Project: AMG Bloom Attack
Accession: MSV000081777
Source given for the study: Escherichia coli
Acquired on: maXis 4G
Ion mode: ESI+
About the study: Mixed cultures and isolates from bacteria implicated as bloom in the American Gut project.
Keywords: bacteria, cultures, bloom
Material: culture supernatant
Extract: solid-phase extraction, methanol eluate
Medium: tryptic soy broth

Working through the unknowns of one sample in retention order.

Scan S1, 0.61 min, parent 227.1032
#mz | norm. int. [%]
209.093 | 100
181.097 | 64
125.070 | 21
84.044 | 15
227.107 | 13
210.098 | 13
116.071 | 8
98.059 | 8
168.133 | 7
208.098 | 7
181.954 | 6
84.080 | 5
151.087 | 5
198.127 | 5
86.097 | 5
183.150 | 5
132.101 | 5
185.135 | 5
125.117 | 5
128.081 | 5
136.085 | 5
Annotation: Likely Cyclo(Pro-Glu), O=C(O)CCC1NC(=O)C2CCCN2C1=O or a close isomer (C10H14N2O4, [M+H]+). Likely class: Carboxylic acids and derivatives. (p = 0.71).
Peak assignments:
  m/z 84.044 C4H6NO+
  m/z 84.080 C5H10N+
  m/z 86.097 C5H12N+
  m/z 98.059 C5H8NO+
  m/z 116.071 C5H10NO2+
  m/z 125.070 C6H9N2O+
  m/z 151.087 C8H11N2O+
  m/z 181.097 C9H13N2O2+
  m/z 209.093 C10H13N2O3+
Ranked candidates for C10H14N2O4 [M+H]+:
  Cyclo(Pro-Glu), O=C(O)CCC1NC(=O)C2CCCN2C1=O, p=0.71
  not listed, p=0.29

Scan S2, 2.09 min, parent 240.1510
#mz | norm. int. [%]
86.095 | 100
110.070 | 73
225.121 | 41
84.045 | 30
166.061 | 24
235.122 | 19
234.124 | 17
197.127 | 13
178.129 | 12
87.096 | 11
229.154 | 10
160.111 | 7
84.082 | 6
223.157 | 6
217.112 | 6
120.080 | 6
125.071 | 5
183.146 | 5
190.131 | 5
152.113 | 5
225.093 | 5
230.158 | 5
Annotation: Low-mass fragments fit 86.095 C5H12N+. Often a marker: 86.095 (leucine or isoleucine immonium); isomers are possible.

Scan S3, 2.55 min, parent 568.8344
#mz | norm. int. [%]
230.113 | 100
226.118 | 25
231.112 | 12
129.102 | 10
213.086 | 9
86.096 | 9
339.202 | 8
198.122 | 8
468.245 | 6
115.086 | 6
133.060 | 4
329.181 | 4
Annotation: Low-mass fragments fit 115.086 C5H11N2O+, 86.096 C5H12N+.

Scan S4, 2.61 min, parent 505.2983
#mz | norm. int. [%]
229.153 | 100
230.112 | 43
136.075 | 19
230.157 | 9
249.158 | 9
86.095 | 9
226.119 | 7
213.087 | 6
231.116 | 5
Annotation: C26H41N4O6+; most likely C26H40N4O6 as [M+H]+. No structure assigned. (p = 0.89).
Peak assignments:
  m/z 86.095 C5H12N+
  m/z 136.075 C8H10NO+
  m/z 213.087 C9H13N2O4+
  m/z 226.119 C10H16N3O3+
  m/z 229.153 C11H21N2O3+
  m/z 230.112 C9H16N3O4+
  m/z 249.158 C14H21N2O2+

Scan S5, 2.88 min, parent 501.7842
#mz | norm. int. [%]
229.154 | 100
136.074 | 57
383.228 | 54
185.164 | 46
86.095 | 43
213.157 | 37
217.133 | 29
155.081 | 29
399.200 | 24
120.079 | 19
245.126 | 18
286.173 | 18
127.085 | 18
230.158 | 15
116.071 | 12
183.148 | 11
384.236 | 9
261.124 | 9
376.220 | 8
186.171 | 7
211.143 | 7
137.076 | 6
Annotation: Low-mass fragments fit 116.071 C5H10NO2+, 86.095 C5H12N+. Often a marker: 86.095 (leucine or isoleucine immonium); isomers are possible.

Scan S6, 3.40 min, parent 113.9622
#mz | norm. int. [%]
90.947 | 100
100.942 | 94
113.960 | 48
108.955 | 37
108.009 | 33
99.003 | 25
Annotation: Likely iron adduct ion: FeC2H4NO+. A better scan would help confirm this. (p = 0.86)

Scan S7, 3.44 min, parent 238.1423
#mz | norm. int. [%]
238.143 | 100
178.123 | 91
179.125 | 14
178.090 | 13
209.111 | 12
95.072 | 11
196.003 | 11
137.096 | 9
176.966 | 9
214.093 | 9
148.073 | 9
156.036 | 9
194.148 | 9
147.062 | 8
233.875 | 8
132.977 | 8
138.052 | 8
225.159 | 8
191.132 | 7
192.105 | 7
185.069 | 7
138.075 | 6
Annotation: C13H20NO3+; most likely C13H19NO3 as [M+H]+. No structure assigned. A better scan would help confirm this. (p = 0.79).
Peak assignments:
  m/z 137.096 C9H13O+
  m/z 178.123 C11H16NO+
  m/z 238.143 precursor

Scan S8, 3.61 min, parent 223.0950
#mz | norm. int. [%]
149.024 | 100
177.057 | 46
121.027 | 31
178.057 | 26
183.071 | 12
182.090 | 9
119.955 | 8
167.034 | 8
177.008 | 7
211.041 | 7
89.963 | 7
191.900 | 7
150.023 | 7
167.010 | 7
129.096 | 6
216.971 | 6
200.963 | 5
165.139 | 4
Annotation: C12H15O4+; most likely C12H14O4 as [M+H]+. No structure assigned. (p = 0.79).
Peak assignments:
  m/z 121.027 C7H5O2+
  m/z 149.024 C8H5O3+
  m/z 167.034 C8H7O4+
Ranked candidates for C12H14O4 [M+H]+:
  Diethyl phthalate, CCOC(=O)c1ccccc1C(=O)OCC, p=0.43
  not listed, p=0.57

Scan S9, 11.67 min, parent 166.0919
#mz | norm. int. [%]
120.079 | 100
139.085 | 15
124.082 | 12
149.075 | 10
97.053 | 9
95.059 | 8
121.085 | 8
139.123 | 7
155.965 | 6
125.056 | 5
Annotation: Losses from the precursor: C2H2O to 124.082.
